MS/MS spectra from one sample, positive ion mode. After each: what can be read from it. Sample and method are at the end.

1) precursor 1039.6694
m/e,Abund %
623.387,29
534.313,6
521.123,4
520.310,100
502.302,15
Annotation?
Best ion formula, uncertain: C52H101N2O14P2+. This scan alone may not settle the call. Much of the strong signal is not assigned to this ion. RT 6.8 min.

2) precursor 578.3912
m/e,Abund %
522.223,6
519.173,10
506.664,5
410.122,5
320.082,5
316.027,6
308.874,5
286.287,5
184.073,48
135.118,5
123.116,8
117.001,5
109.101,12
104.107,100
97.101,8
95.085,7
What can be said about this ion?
Small ions: 123.116 C9H15+, 109.101 C8H13+, 104.107 C5H14NO+, 97.101 C7H13+, 95.085 C7H11+. Often a marker: 104.107 (choline); isomers are possible. RT 6.8 min.

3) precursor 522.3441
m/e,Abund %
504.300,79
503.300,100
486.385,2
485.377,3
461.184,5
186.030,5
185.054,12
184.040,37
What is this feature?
Best ion formula, uncertain: C26H51NO7P+. The selected precursor is its M+2 isotope peak. RT 6.9 min.

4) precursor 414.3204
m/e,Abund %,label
301.141,3,
291.232,13,
271.154,100,C14H23O5+
247.205,8,
227.128,5,C12H19O4+
209.117,21,C12H17O3+
183.101,6,C10H15O3+
177.112,6,
165.091,58,C10H13O2+
147.081,6,C10H11O+
133.086,32,
121.065,51,C8H9O+
Annotation?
Ion C23H44NO5+, likely [M+NH4]+ of C23H40O5; structure open. (p = 0.97). RT 6.9 min.
Ranked candidates for C23H40O5 [M+NH4]+: CCCCCCC(C)(C)c1ccc(OCCOCCOCCOCCO)cc1: 0.30; not listed: 0.70

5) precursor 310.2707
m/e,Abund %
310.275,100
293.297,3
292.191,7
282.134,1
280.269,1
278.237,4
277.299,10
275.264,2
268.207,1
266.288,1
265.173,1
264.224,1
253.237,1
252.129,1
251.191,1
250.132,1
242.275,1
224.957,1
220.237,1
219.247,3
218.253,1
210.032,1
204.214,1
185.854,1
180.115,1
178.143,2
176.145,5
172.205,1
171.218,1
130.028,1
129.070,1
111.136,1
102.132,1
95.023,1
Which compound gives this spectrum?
Small ions: 172.205 C11H26N+. RT 6.9 min.

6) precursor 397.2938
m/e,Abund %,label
291.232,18,C19H31O2+
271.154,48,C14H23O5+
266.959,3,
247.206,23,C17H27O+
240.980,2,
227.128,6,C12H19O4+
209.117,21,C12H17O3+
183.102,7,C10H15O3+
177.112,7,
165.091,84,C10H13O2+
163.112,2,
149.096,3,
147.081,13,C10H11O+
135.080,2,
133.086,41,
121.065,100,C8H9O+
93.070,4,C7H9+
Identity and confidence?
Tentatively nonoxynol 4, CCCCCCCCCc1ccc(OCCOCCOCCOCCO)cc1 or a related isomer (C23H40O5, [M+H]+). (p = 0.50). RT 6.9 min.
Ranked candidates for C23H40O5 [M+H]+: nonoxynol 4, CCCCCCCCCc1ccc(OCCOCCOCCOCCO)cc1: 0.08; CCCCCCC(C)(C)c1ccc(OCCOCCOCCOCCO)cc1: 0.06; not listed: 0.86

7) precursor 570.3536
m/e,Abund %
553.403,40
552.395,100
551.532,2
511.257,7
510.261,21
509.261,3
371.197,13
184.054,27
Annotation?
Ion formula C30H53NO7P+; adduct and structure open. This scan alone may not settle the call. Much of the strong signal is not assigned to this ion. RT 6.9 min.

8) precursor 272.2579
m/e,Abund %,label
272.259,100,C16H34NO2+ precursor
254.248,32,C16H32NO+ (loss of H2O)
244.263,82,C15H34NO+ (loss of CO)
90.055,2,
What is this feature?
Ion C16H34NO2+, likely [M+H]+ of C16H33NO2; structure open. (p = 0.84). RT 7.2 min.

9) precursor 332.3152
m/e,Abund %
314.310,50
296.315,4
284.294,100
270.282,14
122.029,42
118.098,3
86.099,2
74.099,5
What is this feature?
Best ion formula, uncertain: C19H42NO3+. RT 7.2 min.

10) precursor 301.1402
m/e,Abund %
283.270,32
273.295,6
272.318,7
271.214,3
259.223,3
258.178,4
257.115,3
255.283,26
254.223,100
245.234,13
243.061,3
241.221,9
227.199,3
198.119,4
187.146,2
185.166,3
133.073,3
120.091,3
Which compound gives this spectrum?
Best ion formula, uncertain: C16H22NaO4+. This scan alone may not settle the call. RT 7.2 min.

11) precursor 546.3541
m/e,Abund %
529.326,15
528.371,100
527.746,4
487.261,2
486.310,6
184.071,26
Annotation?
Best ion formula, uncertain: C28H53NO7P+. This scan alone may not settle the call. Much of the strong signal is not assigned to this ion. RT 7.3 min.

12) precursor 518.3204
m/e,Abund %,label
518.322,16,C24H50NNaO7P+ precursor
459.248,100,C21H41NaO7P+ (loss of C3H9N)
335.255,2,
313.274,49,C19H37O3+
146.982,68,C2H5NaO4P+
104.107,18,C5H14NO+
What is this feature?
A weak lead: LPC 16:0, C24H50NO7P, [M+Na]+. (p = 0.64). RT 7.3 min.

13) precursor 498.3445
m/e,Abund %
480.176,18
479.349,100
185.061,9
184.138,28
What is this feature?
Best ion formula, uncertain: C24H51NO7P+. The selected precursor is its M+2 isotope peak. RT 7.4 min.

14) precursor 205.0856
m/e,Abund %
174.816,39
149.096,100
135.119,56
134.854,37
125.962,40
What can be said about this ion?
Best ion formula, uncertain: C12H13O3+. RT 7.4 min.

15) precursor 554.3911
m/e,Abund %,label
498.228,15,
496.341,42,C24H51NO7P+ (loss of C2H6N2)
370.955,6,
362.684,6,
284.007,7,
283.998,7,
255.237,10,
201.978,6,
184.073,100,C5H15NO4P+
176.083,6,
129.160,6,
127.048,7,
113.874,6,
104.107,31,C5H14NO+
Best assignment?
Best ion formula, uncertain: C26H57N3O7P+. This scan alone may not settle the call. (p = 0.71). RT 7.4 min.

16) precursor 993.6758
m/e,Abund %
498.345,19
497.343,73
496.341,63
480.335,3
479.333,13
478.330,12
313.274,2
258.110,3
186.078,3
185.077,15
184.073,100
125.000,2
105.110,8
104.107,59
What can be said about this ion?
Best ion formula, uncertain: C48H101N2O14P2+. The selected precursor is its M+2 isotope peak. (p = 0.85). RT 7.4 min.

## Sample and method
Sample origin: Homo sapiens
Study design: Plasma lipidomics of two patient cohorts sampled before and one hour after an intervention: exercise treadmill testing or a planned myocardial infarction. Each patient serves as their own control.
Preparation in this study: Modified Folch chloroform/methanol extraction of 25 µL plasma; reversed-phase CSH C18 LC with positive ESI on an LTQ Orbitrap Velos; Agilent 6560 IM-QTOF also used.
Material: plasma
Extract: modified Folch chloroform/methanol
Method: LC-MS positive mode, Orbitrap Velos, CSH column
Data set: From prevention to disease perturbations: A multi-omic assessment of exercise and myocardial infarctions
